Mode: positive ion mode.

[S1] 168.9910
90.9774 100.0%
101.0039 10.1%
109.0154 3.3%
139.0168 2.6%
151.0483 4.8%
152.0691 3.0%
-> Ion formula probably C4H10OPS2+. tR 40 s.
Possible structures for C4H11O2PS2 [M+H-H2O]+ (probability): 0.29 diethyl dithiophosphate, CCOP(=S)(S)OCC; 0.71 none of these

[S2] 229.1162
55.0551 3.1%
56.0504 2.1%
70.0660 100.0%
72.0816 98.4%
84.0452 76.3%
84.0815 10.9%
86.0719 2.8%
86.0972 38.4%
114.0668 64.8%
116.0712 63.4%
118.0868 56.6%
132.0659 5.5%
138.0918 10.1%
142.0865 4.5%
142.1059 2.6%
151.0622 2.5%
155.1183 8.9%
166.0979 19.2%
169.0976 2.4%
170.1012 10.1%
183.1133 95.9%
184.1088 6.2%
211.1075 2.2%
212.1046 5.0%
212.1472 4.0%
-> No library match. No confident formula. Low-mass fragments fit 132.0659 C5H10NO3+, 118.0868 C5H12NO2+, 116.0712 C5H10NO2+, 86.0972 C5H12N+, 84.0815 C5H10N+. tR 44 s.

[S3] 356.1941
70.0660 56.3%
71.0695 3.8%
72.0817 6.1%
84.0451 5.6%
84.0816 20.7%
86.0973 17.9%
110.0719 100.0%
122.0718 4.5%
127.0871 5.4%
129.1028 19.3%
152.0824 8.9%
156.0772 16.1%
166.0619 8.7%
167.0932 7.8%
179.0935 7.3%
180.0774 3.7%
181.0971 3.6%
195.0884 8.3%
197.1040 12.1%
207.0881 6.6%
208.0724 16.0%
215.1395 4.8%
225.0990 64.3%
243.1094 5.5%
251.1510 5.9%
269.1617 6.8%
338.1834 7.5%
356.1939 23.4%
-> [M+H]+ of C15H25N5O5; a weak lead is CC(C)CC(NC(=O)C(Cc1cnc[nH]1)NC(=O)C(N)CO)C(=O)O or something close to it. tR 50 s.
Possible structures for C15H25N5O5 [M+H]+ (probability): 0.11 CCC(C)C(NC(=O)C(Cc1cnc[nH]1)NC(=O)C(N)CO)C(=O)O; 0.04 CC(C)CC(NC(=O)C(Cc1cnc[nH]1)NC(=O)C(N)CO)C(=O)O; 0.85 none of these

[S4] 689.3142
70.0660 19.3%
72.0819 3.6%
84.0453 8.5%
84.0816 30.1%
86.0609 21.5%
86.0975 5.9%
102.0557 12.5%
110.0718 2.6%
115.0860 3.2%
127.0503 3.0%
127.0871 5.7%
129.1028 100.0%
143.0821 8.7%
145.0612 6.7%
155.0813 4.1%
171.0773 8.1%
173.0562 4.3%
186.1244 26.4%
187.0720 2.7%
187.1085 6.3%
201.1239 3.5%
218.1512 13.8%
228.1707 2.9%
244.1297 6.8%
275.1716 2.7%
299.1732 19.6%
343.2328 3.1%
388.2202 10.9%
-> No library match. No confident formula. Low-mass fragments fit 143.0821 C6H11N2O2+, 129.1028 C6H13N2O+, 102.0557 C4H8NO2+, 86.0609 C4H8NO+, 84.0816 C5H10N+. tR 50 s.

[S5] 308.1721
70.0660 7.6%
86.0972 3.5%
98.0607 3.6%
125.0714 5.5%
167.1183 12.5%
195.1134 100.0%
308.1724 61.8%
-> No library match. Tentative formulas, best first: C14H22N5O3+ (score 0.40, explains 86%). Low-mass fragments fit 167.1183 C9H15N2O+, 125.0714 C6H9N2O+. tR 64 s.

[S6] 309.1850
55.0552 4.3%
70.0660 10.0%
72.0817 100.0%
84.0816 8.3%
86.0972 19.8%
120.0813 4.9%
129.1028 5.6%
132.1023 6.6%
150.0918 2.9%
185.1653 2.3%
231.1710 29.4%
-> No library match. No confident formula. Low-mass fragments fit 132.1023 C6H14NO2+, 129.1028 C6H13N2O+, 86.0972 C5H12N+, 84.0816 C5H10N+. tR 77 s.

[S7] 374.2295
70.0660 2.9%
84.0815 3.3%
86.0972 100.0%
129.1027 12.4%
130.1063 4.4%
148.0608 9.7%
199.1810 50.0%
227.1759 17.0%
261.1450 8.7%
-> [M+H]+ of C17H31N3O6; a weak lead is Ile-Ile-Glu, CCC(C)C(N)C(=O)NC(C(=O)NC(CCC(=O)O)C(=O)O)C(C)CC or something close to it. tR 89 s.
Possible structures for C17H31N3O6 [M+H]+ (probability): 0.17 Ile-Ile-Glu, CCC(C)C(N)C(=O)NC(C(=O)NC(CCC(=O)O)C(=O)O)C(C)CC; 0.10 Leu-Leu-Glu, CC(C)CC(N)C(=O)NC(CC(C)C)C(=O)NC(CCC(=O)O)C(=O)O; 0.07 Ile-Leu-Glu, CCC(C)C(N)C(=O)NC(CC(C)C)C(=O)NC(CCC(=O)O)C(=O)O; 0.05 Leu-Ile-Glu, CCC(C)C(NC(=O)C(N)CC(C)C)C(=O)NC(CCC(=O)O)C(=O)O; 0.61 none of these

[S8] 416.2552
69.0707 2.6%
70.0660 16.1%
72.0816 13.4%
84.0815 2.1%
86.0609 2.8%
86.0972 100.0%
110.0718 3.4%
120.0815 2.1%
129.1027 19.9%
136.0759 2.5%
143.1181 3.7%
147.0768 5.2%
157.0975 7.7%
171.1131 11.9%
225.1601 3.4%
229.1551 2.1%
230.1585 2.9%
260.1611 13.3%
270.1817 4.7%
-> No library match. Tentative formulas, best first: C23H34N3O4+ (score 0.42, explains 80%). Low-mass fragments fit 171.1131 C8H15N2O2+, 157.0975 C7H13N2O2+, 147.0768 C5H11N2O3+, 129.1027 C6H13N2O+, 86.0972 C5H12N+. tR 118 s.

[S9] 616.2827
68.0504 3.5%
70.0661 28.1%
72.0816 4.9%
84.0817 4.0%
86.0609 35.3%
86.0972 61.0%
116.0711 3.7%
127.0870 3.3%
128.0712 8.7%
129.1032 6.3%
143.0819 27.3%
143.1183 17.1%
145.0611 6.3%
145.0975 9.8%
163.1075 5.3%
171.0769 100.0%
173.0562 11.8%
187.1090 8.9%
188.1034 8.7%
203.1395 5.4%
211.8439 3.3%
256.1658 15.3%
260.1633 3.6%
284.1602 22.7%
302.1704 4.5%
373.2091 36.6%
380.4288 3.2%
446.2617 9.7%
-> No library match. No confident formula. Low-mass fragments fit 171.0769 C7H11N2O3+, 143.1183 C7H15N2O+, 143.0819 C6H11N2O2+, 86.0972 C5H12N+, 86.0609 C4H8NO+. tR 142 s.

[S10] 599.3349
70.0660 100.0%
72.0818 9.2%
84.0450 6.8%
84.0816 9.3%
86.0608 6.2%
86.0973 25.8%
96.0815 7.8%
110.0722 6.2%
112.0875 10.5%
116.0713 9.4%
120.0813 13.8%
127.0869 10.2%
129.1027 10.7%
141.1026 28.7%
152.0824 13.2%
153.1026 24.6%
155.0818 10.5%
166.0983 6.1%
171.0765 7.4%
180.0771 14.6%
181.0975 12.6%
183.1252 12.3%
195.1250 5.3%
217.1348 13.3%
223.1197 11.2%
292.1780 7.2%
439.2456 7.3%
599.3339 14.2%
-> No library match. No confident formula. Low-mass fragments fit 153.1026 C8H13N2O+, 152.0824 C7H10N3O+, 141.1026 C7H13N2O+, 120.0813 C8H10N+, 86.0973 C5H12N+. tR 227 s.

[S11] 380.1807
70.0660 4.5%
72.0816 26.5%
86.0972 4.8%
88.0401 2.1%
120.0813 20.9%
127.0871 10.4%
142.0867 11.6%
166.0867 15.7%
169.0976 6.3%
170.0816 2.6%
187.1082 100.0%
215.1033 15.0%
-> [M+H]+ of C18H25N3O6; a weak lead is Asp-Val-Phe, CC(C)C(NC(=O)C(N)CC(=O)O)C(=O)NC(Cc1ccccc1)C(=O)O or something close to it. tR 236 s.
Possible structures for C18H25N3O6 [M+H]+ (probability): 0.68 Asp-Val-Phe, CC(C)C(NC(=O)C(N)CC(=O)O)C(=O)NC(Cc1ccccc1)C(=O)O; 0.32 none of these

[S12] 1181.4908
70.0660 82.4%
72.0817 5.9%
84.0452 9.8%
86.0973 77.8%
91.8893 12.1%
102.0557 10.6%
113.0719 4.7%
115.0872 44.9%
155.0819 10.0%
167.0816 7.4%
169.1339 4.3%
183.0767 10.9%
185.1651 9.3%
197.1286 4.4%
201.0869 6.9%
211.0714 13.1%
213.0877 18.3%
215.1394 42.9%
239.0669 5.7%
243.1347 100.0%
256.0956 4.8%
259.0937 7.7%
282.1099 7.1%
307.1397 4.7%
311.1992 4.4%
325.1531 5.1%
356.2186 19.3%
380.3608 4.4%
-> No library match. No confident formula. Low-mass fragments fit 155.0819 C7H11N2O2+, 115.0872 C5H11N2O+, 102.0557 C4H8NO2+, 86.0973 C5H12N+, 84.0452 C4H6NO+. tR 320 s.

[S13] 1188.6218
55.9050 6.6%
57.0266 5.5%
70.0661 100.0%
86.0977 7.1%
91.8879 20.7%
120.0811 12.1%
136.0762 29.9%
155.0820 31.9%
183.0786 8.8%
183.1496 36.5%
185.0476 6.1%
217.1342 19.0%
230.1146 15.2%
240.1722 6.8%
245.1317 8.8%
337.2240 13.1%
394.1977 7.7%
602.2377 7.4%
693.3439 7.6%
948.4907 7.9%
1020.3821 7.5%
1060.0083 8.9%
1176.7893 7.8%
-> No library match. No confident formula. Low-mass fragments fit 155.0820 C7H11N2O2+, 136.0762 C8H10NO+, 120.0811 C8H10N+. tR 360 s.

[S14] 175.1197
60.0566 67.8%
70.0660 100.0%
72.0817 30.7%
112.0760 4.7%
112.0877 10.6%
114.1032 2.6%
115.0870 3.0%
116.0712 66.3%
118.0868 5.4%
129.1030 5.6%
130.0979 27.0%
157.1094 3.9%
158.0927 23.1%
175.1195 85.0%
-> Main product ions: 130.0979 C5H12N3O+, 116.0712 C5H10NO2+, 72.0817 C4H10N+, 70.0660 C4H8N+. [M+H]+ of C6H14N4O2; a weak lead is Arginine, NC(N)=NCCCC(N)C(=O)O or something close to it. tR 421 s.
Possible structures for C6H14N4O2 [M+H]+ (probability): 0.35 Arginine, NC(N)=NCCCC(N)C(=O)O; 0.65 none of these

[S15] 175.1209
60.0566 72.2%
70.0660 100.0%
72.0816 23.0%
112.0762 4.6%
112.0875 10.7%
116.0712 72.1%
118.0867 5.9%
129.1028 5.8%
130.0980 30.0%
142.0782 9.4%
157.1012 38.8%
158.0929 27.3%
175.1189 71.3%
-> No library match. No confident formula. Low-mass fragments fit 158.0929 C6H12N3O2+, 130.0980 C5H12N3O+, 118.0867 C5H12NO2+, 116.0712 C5H10NO2+, 112.0875 C5H10N3+. tR 588 s.

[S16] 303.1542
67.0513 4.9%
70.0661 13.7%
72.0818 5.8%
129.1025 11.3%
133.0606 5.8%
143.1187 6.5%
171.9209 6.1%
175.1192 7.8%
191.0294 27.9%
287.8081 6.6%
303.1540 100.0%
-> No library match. No confident formula. Low-mass fragments fit 143.1187 C7H15N2O+, 129.1025 C6H13N2O+. tR 648 s.

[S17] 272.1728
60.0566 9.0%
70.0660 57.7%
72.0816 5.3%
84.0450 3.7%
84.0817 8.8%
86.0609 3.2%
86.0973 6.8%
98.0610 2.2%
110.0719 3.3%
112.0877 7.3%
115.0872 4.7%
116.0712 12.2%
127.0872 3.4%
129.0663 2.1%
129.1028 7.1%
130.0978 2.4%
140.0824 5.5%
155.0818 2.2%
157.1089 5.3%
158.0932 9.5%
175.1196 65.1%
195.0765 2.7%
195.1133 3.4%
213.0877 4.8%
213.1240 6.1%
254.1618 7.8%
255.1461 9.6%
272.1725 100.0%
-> [M+H]+ of C11H21N5O3; a weak lead is Prolylarginine, N=C(N)NCCCC(NC(=O)C1CCCN1)C(=O)O or something close to it. tR 842 s.
Possible structures for C11H21N5O3 [M+H]+ (probability): 0.61 Prolylarginine, N=C(N)NCCCC(NC(=O)C1CCCN1)C(=O)O; 0.39 none of these

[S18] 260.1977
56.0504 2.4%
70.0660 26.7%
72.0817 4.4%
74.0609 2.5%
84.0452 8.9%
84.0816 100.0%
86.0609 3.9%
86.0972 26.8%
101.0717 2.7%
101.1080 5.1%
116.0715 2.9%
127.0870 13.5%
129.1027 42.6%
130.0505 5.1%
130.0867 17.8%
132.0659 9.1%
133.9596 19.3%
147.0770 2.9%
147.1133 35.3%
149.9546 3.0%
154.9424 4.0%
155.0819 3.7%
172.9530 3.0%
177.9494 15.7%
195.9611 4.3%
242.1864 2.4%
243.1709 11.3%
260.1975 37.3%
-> [M+H]+ of C12H25N3O3; a weak lead is H-Lys-Leu-OH, CC(C)CC(NC(=O)C(N)CCCCN)C(=O)O or something close to it. Likely class: Carboxylic acids and derivatives. tR 842 s.
Possible structures for C12H25N3O3 [M+H]+ (probability): 0.54 H-Lys-Leu-OH, CC(C)CC(NC(=O)C(N)CCCCN)C(=O)O; 0.04 Lysyl-Isoleucine, CCC(C)C(NC(=O)C(N)CCCCN)C(=O)O; 0.42 none of these

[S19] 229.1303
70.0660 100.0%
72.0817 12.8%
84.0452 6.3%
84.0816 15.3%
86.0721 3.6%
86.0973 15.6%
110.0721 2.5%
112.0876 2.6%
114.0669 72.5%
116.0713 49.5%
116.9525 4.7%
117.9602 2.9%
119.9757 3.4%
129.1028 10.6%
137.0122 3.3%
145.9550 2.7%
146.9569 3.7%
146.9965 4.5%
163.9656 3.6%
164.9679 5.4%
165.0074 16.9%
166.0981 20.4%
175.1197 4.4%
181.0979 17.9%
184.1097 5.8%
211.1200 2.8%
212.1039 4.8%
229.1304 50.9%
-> Main product ions: 116.0713 C5H10NO2+, 114.0669 C4H8N3O+, 70.0660 C4H8N+. [M+H]+ of C9H16N4O3, probably CC1NC(=NCCCC(N)C(=O)O)N=C1O. Likely class: Carboxylic acids and derivatives. tR 842 s.
Possible structures for C9H16N4O3 [M+H]+ (probability): 0.84 CC1NC(=NCCCC(N)C(=O)O)N=C1O; 0.16 none of these

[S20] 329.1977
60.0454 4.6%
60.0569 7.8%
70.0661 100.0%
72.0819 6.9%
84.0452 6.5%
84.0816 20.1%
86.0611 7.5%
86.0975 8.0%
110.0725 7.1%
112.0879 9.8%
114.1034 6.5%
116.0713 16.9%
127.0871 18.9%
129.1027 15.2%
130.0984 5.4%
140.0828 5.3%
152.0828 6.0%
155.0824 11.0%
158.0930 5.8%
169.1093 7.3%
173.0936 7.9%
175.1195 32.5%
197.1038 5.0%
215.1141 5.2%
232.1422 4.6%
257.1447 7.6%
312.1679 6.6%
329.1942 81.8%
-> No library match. No confident formula. Low-mass fragments fit 155.0824 C7H11N2O2+, 129.1027 C6H13N2O+, 127.0871 C6H11N2O+, 116.0713 C5H10NO2+, 84.0816 C5H10N+. tR 844 s.

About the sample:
Organism or sample type: Bacteroides thetaiotaomicron
Mass spectrometer: Q Exactive
Method: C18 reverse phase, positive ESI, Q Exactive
Time: 18 h
Treatment: chemical mixture added
Strain: VPI-5482
Extract: methanol-water 1:1
Title: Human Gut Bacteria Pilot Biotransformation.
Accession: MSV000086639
